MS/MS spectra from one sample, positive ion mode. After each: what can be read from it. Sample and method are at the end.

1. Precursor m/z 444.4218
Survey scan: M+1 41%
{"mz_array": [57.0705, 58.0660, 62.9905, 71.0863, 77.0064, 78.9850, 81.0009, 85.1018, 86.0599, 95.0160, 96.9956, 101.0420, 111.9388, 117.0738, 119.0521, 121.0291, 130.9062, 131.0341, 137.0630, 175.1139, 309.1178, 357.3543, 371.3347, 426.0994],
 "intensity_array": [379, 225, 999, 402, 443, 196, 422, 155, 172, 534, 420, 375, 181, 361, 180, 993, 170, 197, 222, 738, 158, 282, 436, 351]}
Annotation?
By mass alone: 86.0599 C4H8NO+, 85.1018 C6H13+, 71.0863 C5H11+, 58.0660 C3H8N+, 57.0705 C4H9+. RT = 13.9 min Energy setting: 30.

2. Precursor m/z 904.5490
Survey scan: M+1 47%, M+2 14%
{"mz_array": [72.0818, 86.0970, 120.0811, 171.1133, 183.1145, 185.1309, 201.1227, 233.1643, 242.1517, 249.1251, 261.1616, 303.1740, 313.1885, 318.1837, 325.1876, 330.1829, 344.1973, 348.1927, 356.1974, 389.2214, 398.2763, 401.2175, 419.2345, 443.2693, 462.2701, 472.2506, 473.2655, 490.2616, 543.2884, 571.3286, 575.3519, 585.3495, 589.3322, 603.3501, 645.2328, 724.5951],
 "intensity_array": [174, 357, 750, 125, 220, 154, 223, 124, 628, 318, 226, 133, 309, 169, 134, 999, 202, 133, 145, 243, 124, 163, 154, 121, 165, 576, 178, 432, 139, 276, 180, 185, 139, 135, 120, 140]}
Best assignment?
By mass alone: 171.1133 C8H15N2O2+, 120.0811 C8H10N+, 86.0970 C5H12N+. RT = 12.7 min Energy setting: 30.

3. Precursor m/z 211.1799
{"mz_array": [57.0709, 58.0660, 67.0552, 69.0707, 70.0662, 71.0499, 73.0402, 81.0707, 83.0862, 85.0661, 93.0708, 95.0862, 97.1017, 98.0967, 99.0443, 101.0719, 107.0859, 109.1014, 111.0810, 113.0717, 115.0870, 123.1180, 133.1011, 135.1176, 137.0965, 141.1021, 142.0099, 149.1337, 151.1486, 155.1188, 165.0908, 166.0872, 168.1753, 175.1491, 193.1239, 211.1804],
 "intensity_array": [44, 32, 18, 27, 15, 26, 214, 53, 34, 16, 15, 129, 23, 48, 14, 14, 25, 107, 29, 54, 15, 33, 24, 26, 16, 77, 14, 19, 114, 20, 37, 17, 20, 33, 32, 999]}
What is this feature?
Ion C12H23N2O+, likely [M+H]+ of C12H22N2O; structure open. RT = 12.7 min Energy setting: 30.
Peak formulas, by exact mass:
  57.0709: C4H9+
  58.0660: C3H8N+
  67.0552: C5H7+
  69.0707: C5H9+
  70.0662: C4H8N+
  71.0499: C4H7O+
  73.0402: C2H5N2O+
  81.0707: C6H9+
  83.0862: C6H11+
  85.0661: C5H9O+
  93.0708: C7H9+
  95.0862: C7H11+
  97.1017: C7H13+
  98.0967: C6H12N+
  101.0719: C4H9N2O+
  107.0859: C8H11+
  109.1014: C8H13+
  111.0810: C7H11O+
  113.0717: C5H9N2O+ loss of C7H14
  115.0870: C5H11N2O+ loss of C7H12
  123.1180: C9H15+ loss of C3H8N2O
  133.1011: C10H13+ loss of C2H10N2O
  135.1176: C10H15+ loss of C2H8N2O
  137.0965: C9H13O+ loss of C3H10N2
  141.1021: C7H13N2O+ loss of C5H10
  149.1337: C11H17+ loss of CH6N2O
  151.1486: C11H19+ loss of CH4N2O
  155.1188: C8H15N2O+ loss of C4H8
  168.1753: C11H22N+ loss of HNCO
  211.1804: C12H23N2O+ precursor

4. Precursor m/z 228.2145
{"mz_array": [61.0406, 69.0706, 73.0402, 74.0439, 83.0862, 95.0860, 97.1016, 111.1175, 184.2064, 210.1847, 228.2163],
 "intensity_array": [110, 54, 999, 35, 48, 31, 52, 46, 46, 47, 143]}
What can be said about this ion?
Composition C13H27N2O+; not identified further. The selected precursor is its M+1 isotope peak. RT = 12.3 min Energy setting: 30.

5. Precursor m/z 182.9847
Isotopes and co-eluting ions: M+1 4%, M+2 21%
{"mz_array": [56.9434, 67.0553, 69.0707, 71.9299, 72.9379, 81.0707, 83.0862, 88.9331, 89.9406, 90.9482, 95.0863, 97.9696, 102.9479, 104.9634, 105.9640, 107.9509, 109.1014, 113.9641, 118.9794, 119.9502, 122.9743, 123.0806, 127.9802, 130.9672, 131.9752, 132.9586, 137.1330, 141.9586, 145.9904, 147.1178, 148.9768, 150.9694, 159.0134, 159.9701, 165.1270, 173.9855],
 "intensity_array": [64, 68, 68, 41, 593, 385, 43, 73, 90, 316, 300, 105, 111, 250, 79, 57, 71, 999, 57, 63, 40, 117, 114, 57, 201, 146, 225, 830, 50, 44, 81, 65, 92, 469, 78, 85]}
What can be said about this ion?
Likely inorganic or metal-containing ion. RT = 13.6 min Energy setting: 30.

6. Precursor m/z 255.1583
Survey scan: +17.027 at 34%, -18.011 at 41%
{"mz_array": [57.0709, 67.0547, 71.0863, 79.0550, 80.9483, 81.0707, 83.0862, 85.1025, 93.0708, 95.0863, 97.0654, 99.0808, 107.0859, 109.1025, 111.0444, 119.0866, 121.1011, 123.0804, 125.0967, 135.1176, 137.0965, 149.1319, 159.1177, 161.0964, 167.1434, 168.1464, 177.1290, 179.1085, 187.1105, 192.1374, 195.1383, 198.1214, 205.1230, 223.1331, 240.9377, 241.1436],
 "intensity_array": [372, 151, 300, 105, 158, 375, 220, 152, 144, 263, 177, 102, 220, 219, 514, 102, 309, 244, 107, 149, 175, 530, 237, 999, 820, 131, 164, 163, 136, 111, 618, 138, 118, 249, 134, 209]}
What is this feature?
Tentative formulas, best first: C14H23O4+ (score 0.71, explains 81%). If C14H23O4+: fragment formulas: 241.1436 C13H21O4+, 223.1331 C13H19O3+, 205.1230 C13H17O2+, 195.1383 C12H19O2+, 177.1290 C12H17O+, 167.1434 C11H19O+, 161.0964 C11H13O+, 159.1177 C12H15+, 137.0965 C9H13O+, 135.1176 C10H15+, 125.0967 C8H13O+, 123.0804 C8H11O+, 121.1011 C9H13+, 119.0866 C9H11+, 111.0444 C6H7O2+, 109.1025 C8H13+, 107.0859 C8H11+, 99.0808 C6H11O+, 97.0654 C6H9O+, 95.0863 C7H11+, 93.0708 C7H9+, 83.0862 C6H11+, 81.0707 C6H9+, 79.0550 C6H7+, 71.0863 C5H11+, 67.0547 C5H7+, 57.0709 C4H9+. Mass differences fit CH4O to 223.1331, C2H4O2 to 195.1383, C6H10O4 to 109.1025. RT = 11.3 min Energy setting: 30.

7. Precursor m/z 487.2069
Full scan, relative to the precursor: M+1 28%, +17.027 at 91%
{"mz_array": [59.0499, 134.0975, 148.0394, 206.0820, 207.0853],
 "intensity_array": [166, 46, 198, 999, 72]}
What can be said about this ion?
Tentative formulas, best first: C26H35N2O3S2+ (score 0.12, explains 88%). By mass alone: 59.0499 C3H7O+. RT = 13.5 min Energy setting: 30.

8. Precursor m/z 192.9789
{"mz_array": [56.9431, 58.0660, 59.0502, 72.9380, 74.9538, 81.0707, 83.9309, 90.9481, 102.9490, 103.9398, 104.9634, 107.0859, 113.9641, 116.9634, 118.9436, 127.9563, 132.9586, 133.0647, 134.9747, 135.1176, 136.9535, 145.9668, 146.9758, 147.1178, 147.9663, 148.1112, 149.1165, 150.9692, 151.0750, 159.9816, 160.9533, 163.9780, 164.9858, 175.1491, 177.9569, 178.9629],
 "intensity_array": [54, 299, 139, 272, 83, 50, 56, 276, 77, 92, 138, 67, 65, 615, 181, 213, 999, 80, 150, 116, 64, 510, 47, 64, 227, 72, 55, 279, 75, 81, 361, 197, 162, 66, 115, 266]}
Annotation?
Likely inorganic or metal-containing ion. RT = 11.5 min Energy setting: 30.

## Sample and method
Species: Homo sapiens
MS platform: Agilent 6545 QTOF
This injection: material: breast cancer cells; genotype: control (empty vector); extract: 80% methanol; strain: MDA-MB-231; chromatography: Reversed phase; Agilent InfityLab Poroshell 120 SB-C18 (100 x 2.1mm, 2.7um)
Data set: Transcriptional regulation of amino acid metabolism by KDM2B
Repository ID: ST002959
